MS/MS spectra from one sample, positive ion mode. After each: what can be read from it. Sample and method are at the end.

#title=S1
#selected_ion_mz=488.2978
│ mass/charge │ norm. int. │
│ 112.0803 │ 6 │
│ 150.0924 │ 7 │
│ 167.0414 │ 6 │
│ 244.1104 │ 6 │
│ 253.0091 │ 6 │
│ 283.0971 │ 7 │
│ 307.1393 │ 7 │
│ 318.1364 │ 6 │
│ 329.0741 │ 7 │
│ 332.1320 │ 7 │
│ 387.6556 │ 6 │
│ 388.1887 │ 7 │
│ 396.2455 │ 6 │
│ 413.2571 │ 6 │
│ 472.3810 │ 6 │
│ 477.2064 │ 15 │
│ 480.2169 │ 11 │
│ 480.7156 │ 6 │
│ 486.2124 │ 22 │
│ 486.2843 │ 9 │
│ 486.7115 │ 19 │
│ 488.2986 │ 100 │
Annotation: Tentative composition C26H43NNaO6+. A better scan would help confirm this. tR 194 s.

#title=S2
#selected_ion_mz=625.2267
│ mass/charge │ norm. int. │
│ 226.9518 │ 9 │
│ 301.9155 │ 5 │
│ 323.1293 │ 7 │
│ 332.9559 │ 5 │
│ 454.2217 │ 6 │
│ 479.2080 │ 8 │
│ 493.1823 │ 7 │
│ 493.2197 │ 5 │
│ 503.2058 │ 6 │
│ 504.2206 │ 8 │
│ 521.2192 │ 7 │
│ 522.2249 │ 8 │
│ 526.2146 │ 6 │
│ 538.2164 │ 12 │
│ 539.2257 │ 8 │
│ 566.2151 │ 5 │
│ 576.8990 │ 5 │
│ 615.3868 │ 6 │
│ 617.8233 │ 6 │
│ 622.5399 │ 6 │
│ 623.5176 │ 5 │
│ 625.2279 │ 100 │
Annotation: Tentative composition C31H38NaO12+. tR 438 s.

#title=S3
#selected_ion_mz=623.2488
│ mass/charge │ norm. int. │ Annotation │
│ 433.2388 │ 1 │  │
│ 446.2427 │ 1 │  │
│ 475.2461 │ 1 │  │
│ 477.2277 │ 3 │  │
│ 478.2333 │ 3 │  │
│ 491.2066 │ 12 │  │
│ 492.2075 │ 4 │  │
│ 492.2445 │ 3 │  │
│ 493.2549 │ 1 │ C31H33N4O2+ │
│ 501.2283 │ 2 │  │
│ 502.2292 │ 1 │ C29H32N3O5+ │
│ 503.2263 │ 1 │  │
│ 519.2367 │ 2 │  │
│ 536.2410 │ 12 │  │
│ 537.2438 │ 5 │  │
│ 538.2486 │ 1 │  │
│ 551.2634 │ 1 │ C33H35N4O4+ │
│ 552.2737 │ 1 │  │
│ 563.2322 │ 3 │ C33H31N4O5+ │
│ 564.2338 │ 1 │  │
│ 579.2584 │ 1 │ C34H35N4O5+ │
│ 623.2513 │ 100 │ C35H35N4O7+ (precursor) │
Annotation: Tentative composition C35H35N4O7+. tR 507 s.
Possible structures for C35H34N4O7 [M+H]+ (probability): C=CC1=C(C)C2=NC1=CC1=NC(=CC3=NC4=C(C5=NC(=C2)C(C)C5CCC(=O)O)C(O)(C(=O)OC)OC(=O)C4=C3C)C(CC)=C1C (in silico) (0.12); other (0.88)

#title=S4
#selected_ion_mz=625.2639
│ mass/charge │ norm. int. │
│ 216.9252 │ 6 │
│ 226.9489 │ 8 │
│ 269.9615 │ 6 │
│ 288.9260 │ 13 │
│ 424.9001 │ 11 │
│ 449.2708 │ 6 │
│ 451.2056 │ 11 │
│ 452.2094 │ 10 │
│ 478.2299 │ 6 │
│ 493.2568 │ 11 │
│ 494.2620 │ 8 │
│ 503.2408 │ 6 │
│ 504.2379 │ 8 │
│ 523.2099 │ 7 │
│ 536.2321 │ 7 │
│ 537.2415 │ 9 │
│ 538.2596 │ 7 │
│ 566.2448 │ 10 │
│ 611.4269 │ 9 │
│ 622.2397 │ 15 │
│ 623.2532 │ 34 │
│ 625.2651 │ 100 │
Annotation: Tentative composition C35H37N4O7+. A better scan would help confirm this. tR 514 s.

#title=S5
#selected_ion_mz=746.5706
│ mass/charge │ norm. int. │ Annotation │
│ 127.0371 │ 20 │ C6H7O3+ │
│ 158.9662 │ 16 │  │
│ 186.0486 │ 22 │  │
│ 243.0787 │ 27 │  │
│ 293.1925 │ 16 │  │
│ 311.2589 │ 71 │ C19H35O3+ │
│ 311.9257 │ 16 │  │
│ 313.2697 │ 53 │  │
│ 314.2907 │ 21 │  │
│ 344.9854 │ 24 │  │
│ 352.8969 │ 18 │  │
│ 355.2264 │ 18 │  │
│ 466.5331 │ 19 │ C32H68N+ │
│ 466.8940 │ 22 │  │
│ 473.3023 │ 16 │ C25H46O6P+ │
│ 475.3280 │ 16 │  │
│ 495.2909 │ 83 │  │
│ 497.3061 │ 100 │  │
│ 536.3848 │ 16 │  │
│ 566.8840 │ 21 │  │
│ 709.3824 │ 17 │  │
│ 744.5302 │ 17 │  │
Annotation: Tentative composition C41H81NO8P+. tR 533 s.

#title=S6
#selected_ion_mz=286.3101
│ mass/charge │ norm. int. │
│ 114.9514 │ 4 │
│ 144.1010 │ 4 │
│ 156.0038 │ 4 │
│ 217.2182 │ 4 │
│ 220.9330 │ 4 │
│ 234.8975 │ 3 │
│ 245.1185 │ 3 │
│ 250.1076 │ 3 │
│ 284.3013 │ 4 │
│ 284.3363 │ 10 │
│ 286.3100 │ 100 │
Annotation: Tentative composition C18H40NO+. A better scan would help confirm this. tR 538 s.

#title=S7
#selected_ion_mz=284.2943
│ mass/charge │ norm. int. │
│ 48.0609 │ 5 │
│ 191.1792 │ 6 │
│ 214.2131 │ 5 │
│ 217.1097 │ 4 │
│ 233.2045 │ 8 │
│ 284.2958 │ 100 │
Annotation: Tentative composition C18H38NO+. tR 554 s.

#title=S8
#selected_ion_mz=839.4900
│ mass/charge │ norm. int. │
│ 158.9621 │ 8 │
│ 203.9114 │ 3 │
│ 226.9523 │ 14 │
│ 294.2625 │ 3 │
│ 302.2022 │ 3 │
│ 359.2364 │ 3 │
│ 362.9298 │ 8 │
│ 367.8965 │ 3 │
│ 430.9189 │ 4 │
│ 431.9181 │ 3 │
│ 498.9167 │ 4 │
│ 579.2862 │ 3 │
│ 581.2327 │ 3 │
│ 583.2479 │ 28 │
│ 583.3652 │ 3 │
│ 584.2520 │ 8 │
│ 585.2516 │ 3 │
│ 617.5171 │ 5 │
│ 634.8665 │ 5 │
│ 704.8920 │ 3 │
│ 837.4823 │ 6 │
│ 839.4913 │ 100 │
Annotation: Tentative composition C46H72NaO12+. tR 623 s.

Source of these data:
Organism or sample type: Cyanobacteria
Acquired on: maXis
Preparation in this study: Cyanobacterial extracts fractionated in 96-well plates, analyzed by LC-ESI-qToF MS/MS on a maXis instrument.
Sample metadata: method: LC-ESI-qToF MS/MS, maXis
Study: Cyanobacteria
MassIVE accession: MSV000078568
